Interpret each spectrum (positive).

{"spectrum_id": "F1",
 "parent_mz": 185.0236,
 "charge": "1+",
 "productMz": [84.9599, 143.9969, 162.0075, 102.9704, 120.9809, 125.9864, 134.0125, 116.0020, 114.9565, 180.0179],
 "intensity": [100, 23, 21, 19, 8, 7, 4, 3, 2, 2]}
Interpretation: Reads as calcium adduct ion (CaC5H9N2O3+). Estimated probability 0.93. Elutes at 8.5 min.

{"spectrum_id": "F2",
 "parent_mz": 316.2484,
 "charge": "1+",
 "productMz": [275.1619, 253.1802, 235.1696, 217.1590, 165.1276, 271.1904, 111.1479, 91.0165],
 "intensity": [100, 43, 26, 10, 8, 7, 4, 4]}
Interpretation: Likely formula C17H30O4 ([M+NH4]+, ion C17H34NO4+). Some main peaks are unassigned, so the spectrum may be mixed. Elutes at 8.4 min.

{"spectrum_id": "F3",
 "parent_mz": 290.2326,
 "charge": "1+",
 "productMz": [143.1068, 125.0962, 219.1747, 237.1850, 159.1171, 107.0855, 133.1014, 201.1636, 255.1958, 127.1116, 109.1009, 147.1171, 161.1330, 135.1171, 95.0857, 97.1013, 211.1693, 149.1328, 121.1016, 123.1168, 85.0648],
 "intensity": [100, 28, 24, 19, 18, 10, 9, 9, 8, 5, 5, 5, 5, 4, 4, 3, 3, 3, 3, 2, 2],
 "ion": ["C8H15O2+", "C8H13O+", "C15H23O+ loss of H9NO3", "C15H25O2+ loss of 2 H2O + NH3", "C12H15+", "C8H11+", "C10H13+", "C15H21+ loss of H11NO4", "C15H27O3+ loss of H2O + NH3", "C8H15O+", "C8H13+", "C11H15+", "C12H17+", "C10H15+", "C7H11+", "", "", "", "", "", ""]}
Interpretation: Likely formula C15H28O4 ([M+NH4]+, ion C15H32NO4+). Estimated probability 0.84. Elutes at 8.6 min.
Structure candidates for C15H28O4 [M+NH4]+, most likely first: 5-hydroxyepicyclonerodiol oxide, CC1C(C2(C)CCC(C(C)(C)O)O2)C(O)CC1(C)O 0.18 | none of these 0.82

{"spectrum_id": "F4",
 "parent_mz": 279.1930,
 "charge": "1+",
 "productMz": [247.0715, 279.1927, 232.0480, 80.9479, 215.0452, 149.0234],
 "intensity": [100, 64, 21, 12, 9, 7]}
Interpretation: Best ion formula, uncertain: C15H28NaO3+. This ion alone may not settle the call. Some main peaks are unassigned, so the spectrum may be mixed. Elutes at 8.3 min.

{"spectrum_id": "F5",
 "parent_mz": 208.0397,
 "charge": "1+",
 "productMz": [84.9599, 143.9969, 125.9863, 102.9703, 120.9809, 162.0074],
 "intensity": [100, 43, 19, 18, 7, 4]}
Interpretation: Reads as calcium adduct ion (CaC7H10N3O2+). Estimated probability 0.80. Elutes at 8.5 min.

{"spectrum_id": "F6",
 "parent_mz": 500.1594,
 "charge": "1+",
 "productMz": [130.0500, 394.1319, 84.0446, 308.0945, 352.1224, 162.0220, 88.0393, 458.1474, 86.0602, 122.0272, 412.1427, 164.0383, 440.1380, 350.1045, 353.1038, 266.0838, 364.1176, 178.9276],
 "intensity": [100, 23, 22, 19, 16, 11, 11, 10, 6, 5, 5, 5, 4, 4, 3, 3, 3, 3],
 "ion": ["C5H8NO3+", "C19H24NO6S+", "C4H6NO+", "C15H18NO4S+", "", "C5H8NO3S+", "C3H6NO2+", "C20H28NO9S+ loss of C2H2O", "C4H8NO+", "C3H8NO2S+", "C19H26NO7S+ loss of C3H4O3", "C5H10NO3S+", "C20H26NO8S+ loss of C2H4O2", "", "", "", "", ""]}
Interpretation: Likely formula C22H29NO10S ([M+H]+, ion C22H30NO10S+). Class: Carboxylic acids and derivatives. Estimated probability 0.87. Elutes at 8.5 min.

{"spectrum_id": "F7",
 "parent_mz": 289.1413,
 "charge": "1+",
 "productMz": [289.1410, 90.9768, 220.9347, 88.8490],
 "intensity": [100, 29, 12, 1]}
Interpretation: Best ion formula, uncertain: C15H22NaO4+. This ion alone may not settle the call. Elutes at 8.6 min.

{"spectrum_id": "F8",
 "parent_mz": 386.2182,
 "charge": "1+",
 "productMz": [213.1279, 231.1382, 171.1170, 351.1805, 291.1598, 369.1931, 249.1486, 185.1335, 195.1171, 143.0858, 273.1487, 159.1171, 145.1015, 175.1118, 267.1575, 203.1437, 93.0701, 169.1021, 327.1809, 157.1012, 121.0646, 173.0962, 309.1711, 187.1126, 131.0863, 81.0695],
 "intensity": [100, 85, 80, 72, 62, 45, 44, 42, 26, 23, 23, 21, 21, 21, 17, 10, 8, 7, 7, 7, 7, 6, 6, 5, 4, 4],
 "ion": ["", "", "C13H15+", "C19H27O6+ loss of H2O + NH3", "C17H23O4+ loss of C2H9NO3", "", "C15H21O3+", "C14H17+", "C15H15+", "C11H11+", "C17H21O3+", "C12H15+", "C11H13+", "C12H15O+", "", "C14H19O+", "C7H9+", "C13H13+", "C17H27O6+ loss of C2H5NO", "C12H13+", "C8H9O+", "C12H13O+", "C17H25O5+ loss of C2H7NO2", "C13H15O+", "C10H11+", "C6H9+"]}
Interpretation: Likely formula C19H28O7 ([M+NH4]+, ion C19H32NO7+). Class: Prenol lipids. Estimated probability 1.00. Elutes at 8.2 min.

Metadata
Organism or sample type: Fusarium culmorum
Instrument: Q-Exactive
Preparation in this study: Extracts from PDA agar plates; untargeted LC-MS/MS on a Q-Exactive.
This injection: medium: PDA agar; treatment: monoculture
Title: Fusarium - Serratia Interaction
Repository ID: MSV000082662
